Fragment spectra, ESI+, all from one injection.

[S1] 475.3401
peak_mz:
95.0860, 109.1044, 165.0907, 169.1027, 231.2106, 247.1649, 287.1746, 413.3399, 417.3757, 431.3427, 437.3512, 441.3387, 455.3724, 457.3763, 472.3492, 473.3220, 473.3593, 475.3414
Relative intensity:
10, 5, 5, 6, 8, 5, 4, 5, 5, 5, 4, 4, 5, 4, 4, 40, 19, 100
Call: Ion formula probably C29H47O5+. A better scan would help confirm this. Retention time: 5.0 min.

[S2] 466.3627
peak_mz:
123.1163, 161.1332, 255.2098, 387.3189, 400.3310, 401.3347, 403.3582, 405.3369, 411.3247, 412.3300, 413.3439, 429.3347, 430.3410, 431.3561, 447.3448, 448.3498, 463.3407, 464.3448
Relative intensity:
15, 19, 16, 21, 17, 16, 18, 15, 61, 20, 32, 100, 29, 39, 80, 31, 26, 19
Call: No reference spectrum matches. Ranked ion formulas (unconfirmed): C26H48N3O4+, score 0.49. Retention time: 5.0 min.

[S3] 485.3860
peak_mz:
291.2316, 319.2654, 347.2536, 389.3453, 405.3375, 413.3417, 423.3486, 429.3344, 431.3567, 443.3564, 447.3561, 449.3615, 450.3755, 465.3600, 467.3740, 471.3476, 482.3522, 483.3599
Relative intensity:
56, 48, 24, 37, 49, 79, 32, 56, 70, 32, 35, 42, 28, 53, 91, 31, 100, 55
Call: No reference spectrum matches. No confident formula. Precursor loses H2O to 467.3740, 2 H2O to 449.3615, 3 H2O to 431.3567. Retention time: 5.0 min.

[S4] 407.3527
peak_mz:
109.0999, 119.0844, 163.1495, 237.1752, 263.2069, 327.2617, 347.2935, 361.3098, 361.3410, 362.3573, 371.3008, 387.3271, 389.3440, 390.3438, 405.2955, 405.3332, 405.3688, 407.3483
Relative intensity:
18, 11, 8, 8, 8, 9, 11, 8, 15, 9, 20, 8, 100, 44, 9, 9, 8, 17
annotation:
C8H13+, C9H11+, C12H19+, -, -, -, C23H39O2+ (C3H8O lost), C24H41O2+ (C2H6O lost), -, -, -, -, C26H45O2+ (H2O lost), -, -, -, -, C26H47O3+ (precursor)
Call: Ion formula probably C26H47O3+. Confidence 0.69. Retention time: 5.0 min.

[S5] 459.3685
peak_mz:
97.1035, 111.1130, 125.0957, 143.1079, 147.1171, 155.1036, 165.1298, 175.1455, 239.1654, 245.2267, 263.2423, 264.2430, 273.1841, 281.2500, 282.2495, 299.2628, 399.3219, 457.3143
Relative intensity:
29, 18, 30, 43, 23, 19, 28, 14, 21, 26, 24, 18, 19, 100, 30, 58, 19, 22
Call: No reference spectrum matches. No confident formula. Retention time: 5.0 min.

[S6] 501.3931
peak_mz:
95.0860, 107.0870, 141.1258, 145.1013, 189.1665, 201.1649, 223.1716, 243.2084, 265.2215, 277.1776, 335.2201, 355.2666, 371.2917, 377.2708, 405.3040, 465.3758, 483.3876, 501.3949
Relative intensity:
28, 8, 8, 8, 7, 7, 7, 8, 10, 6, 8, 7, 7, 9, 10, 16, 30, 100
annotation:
C7H11+, C8H11+, C9H17O+, C11H13+, -, C15H21+, C14H23O2+, C18H27+, -, C17H25O3+, C20H31O4+, C24H35O2+, C25H39O2+, C23H37O4+, C25H41O4+ (C7H12 lost), C32H49O2+ (2 H2O lost), C32H51O3+ (H2O lost), C32H53O4+ (precursor)
Call: Ion formula probably C32H53O4+. Confidence 0.73. Retention time: 5.1 min.

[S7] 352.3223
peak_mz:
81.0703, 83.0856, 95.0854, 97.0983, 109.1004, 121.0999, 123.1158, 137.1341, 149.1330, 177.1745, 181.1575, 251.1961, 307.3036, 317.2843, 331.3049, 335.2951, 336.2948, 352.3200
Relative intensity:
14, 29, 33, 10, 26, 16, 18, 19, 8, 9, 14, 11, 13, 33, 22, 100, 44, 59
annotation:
C6H9+, C6H11+, C7H11+, -, C8H13+, C9H13+, C9H15+, C10H17+, C11H17+, -, C12H21O+, -, -, C22H37O+ (H2O + NH3 lost), -, C22H39O2+ (NH3 lost), -, C22H42NO2+ (precursor)
Call: Ion formula probably C22H42NO2+. Confidence 0.86. Retention time: 5.1 min.

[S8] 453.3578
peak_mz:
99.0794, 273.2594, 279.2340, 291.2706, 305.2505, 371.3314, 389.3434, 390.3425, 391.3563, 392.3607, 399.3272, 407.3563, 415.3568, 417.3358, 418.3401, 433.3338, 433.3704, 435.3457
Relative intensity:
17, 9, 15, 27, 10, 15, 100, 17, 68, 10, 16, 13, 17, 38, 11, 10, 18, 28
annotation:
C6H11O+, C20H33+, C18H31O2+, C20H35O+, C20H33O2+, C26H43O+ (CH6O4 lost), C26H45O2+ (CH2O2 + H2O lost), -, C26H47O2+ (CH2O3 lost), -, C27H43O2+ (3 H2O lost), C26H47O3+ (CH2O2 lost), -, C27H45O3+ (2 H2O lost), -, -, -, C27H47O4+ (H2O lost)
Call: Ion formula probably C27H49O5+. A better scan would help confirm this. Confidence 0.82. Retention time: 5.1 min.

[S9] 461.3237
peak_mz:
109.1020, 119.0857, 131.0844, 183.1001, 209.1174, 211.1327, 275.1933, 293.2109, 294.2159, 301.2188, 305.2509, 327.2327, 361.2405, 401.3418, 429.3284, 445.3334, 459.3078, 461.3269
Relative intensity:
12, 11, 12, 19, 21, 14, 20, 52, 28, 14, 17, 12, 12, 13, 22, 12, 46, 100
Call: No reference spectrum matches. Ranked ion formulas (unconfirmed): C28H45O5+, score 0.30. Low-mass fragments fit 109.1020 C8H13+. Retention time: 5.1 min.

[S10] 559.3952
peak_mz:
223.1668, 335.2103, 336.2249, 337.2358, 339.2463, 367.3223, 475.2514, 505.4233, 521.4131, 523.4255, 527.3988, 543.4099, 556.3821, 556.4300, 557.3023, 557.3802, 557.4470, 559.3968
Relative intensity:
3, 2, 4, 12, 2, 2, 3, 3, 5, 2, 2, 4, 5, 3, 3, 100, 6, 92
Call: Ion formula probably C32H56NaO6+. Another ion of the same compound would help confirm this. Retention time: 5.1 min.

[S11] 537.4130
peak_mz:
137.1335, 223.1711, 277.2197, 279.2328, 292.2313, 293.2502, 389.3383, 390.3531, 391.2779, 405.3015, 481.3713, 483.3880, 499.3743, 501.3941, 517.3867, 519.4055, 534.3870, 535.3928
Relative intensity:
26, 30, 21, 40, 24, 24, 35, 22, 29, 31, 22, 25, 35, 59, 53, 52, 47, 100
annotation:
C10H17+, C14H23O2+, -, C18H31O2+, -, C19H33O2+, C26H45O2+, -, -, C25H41O4+, -, C32H51O3+ (3 H2O lost), -, C32H53O4+ (2 H2O lost), -, C32H55O5+ (H2O lost), -, -
Call: C32H57O6+; most likely C32H56O6 as [M+H]+. No structure assigned. A better scan would help confirm this. Confidence 0.71. Retention time: 5.1 min.

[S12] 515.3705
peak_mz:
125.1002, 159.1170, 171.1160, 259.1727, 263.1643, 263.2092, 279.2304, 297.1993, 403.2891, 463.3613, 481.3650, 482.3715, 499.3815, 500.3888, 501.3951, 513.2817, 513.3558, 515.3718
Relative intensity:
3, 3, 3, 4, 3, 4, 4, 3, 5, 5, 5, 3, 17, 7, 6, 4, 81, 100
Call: Ion formula probably C30H52NaO5+. Another ion of the same compound would help confirm this. Retention time: 5.2 min.

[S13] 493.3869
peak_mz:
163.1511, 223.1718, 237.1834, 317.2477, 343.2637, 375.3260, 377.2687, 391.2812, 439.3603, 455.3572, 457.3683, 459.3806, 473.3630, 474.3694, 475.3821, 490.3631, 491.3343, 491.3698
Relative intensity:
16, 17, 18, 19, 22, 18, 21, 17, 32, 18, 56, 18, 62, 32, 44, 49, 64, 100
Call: Ion formula probably C30H53O5+. Retention time: 5.2 min.

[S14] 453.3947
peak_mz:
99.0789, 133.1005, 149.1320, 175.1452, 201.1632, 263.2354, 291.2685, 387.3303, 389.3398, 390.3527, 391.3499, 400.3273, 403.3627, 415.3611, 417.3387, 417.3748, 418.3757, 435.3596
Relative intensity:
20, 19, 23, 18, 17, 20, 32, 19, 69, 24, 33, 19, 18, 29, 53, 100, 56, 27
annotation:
C6H11O+, C10H13+, C11H17+, -, C15H21+, C18H31O+, C20H35O+, C26H43O2+ (C2H10O2 lost), C26H45O2+ (C2H8O2 lost), -, -, -, -, -, -, C28H49O2+ (2 H2O lost), -, -
Call: Ion formula probably C28H53O4+. Confidence 0.57. Retention time: 5.2 min.
Candidates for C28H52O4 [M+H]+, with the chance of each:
- dimethyl hexacos-13-enedioate, COC(=O)CCCCCCCCCCCC=CCCCCCCCCCCCC(=O)OC 0.14
- not listed 0.86

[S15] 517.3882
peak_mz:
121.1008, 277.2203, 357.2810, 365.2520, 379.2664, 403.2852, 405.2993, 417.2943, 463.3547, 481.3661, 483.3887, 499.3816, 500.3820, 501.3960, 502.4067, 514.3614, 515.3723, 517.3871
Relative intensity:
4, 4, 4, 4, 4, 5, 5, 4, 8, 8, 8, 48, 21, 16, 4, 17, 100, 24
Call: Ion formula probably C32H53O5+. A better scan would help confirm this. Retention time: 5.2 min.

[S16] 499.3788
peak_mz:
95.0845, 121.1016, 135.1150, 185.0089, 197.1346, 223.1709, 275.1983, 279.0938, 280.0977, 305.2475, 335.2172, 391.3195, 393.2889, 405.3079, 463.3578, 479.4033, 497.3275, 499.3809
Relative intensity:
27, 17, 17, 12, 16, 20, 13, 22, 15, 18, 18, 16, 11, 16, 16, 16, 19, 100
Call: Ion formula probably C32H51O4+. Another ion of the same compound would help confirm this. Retention time: 5.2 min.

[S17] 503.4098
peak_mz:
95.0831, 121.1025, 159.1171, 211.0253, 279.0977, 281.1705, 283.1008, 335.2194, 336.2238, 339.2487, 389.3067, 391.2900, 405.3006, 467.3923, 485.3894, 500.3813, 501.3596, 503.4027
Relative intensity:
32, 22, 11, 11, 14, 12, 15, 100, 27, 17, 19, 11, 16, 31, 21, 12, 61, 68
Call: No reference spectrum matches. No confident formula. Precursor loses 2 H2O to 467.3923. Low-mass fragments fit 121.1025 C9H13+. Retention time: 5.2 min.

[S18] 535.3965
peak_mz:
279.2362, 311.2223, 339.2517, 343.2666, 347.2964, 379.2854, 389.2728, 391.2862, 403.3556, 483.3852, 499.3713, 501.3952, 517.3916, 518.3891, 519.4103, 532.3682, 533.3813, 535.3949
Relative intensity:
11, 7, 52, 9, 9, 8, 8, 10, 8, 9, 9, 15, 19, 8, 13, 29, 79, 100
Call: Ion formula probably C32H55O6+. A better scan would help confirm this. Retention time: 5.2 min.

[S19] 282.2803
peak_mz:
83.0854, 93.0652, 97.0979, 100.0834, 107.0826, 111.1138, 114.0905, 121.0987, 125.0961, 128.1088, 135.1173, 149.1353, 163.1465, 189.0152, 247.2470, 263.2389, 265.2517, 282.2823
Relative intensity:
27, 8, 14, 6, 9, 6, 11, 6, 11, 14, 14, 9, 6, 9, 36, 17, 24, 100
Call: Composition C18H36NO+; not identified further. Retention time: 5.2 min.

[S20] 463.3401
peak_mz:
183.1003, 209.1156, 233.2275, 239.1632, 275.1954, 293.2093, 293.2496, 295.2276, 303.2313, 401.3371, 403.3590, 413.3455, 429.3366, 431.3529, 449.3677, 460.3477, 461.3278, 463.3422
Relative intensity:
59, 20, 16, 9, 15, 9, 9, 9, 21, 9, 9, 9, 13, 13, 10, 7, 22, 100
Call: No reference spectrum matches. Ranked ion formulas (unconfirmed): C28H47O5+, score 0.53. Under C28H47O5+: assigned ions: 401.3371 C27H45O2+, 303.2313 C20H31O2+, 295.2276 C18H31O3+, 293.2496 C19H33O2+, 293.2093 C18H29O3+, 239.1632 C14H23O3+, 233.2275 C17H29+, 209.1156 C12H17O3+, 183.1003 C10H15O3+. Retention time: 5.2 min.

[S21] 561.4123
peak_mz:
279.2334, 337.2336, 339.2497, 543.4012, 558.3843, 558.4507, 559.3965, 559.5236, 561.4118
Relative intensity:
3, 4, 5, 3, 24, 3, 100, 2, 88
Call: Ion formula probably C32H58NaO6+. A better scan would help confirm this. Retention time: 5.3 min.

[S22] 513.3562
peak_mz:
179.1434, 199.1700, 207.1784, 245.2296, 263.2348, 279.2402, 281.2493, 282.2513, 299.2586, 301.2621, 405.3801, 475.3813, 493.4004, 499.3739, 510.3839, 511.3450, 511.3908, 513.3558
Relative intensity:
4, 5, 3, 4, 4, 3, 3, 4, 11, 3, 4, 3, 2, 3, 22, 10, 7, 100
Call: Ion formula probably C30H50NaO5+. Another ion of the same compound would help confirm this. Retention time: 5.3 min.

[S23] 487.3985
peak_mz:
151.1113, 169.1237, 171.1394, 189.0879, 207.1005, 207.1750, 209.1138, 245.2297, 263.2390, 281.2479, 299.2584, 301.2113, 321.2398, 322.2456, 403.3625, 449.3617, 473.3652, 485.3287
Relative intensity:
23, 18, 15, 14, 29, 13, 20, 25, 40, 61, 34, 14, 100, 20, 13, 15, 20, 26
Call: Composition C28H55O6+; not identified further. A better scan would help confirm this. Retention time: 5.3 min.

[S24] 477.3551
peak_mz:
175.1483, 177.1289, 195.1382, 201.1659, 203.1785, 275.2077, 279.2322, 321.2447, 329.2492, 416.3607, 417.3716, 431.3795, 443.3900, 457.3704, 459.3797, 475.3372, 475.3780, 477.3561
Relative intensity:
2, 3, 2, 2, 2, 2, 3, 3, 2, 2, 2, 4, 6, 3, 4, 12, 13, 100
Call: Ion formula probably C29H49O5+. A better scan would help confirm this. Retention time: 5.3 min.

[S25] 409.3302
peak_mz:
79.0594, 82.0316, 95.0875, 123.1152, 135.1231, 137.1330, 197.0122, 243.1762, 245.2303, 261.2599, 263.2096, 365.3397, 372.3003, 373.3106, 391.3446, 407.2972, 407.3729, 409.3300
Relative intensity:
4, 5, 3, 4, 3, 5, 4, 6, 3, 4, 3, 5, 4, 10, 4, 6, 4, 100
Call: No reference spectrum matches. No confident formula. Precursor loses 2 H2O to 373.3106, CO2 to 365.3397. Low-mass fragments fit 137.1330 C10H17+. Retention time: 5.3 min.

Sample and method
Organism: Homo sapiens
MS platform: maXis
Preparation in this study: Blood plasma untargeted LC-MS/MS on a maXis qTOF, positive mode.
Run details: time: 480 min after dosing; treatment: probe drugs (omeprazole, dextromethorphan, caffeine, midazolam); material: blood plasma; clinical group: before antibiotics; method: LC-MS/MS positive mode maXis
Project: INN - Drug Metabolism Blood
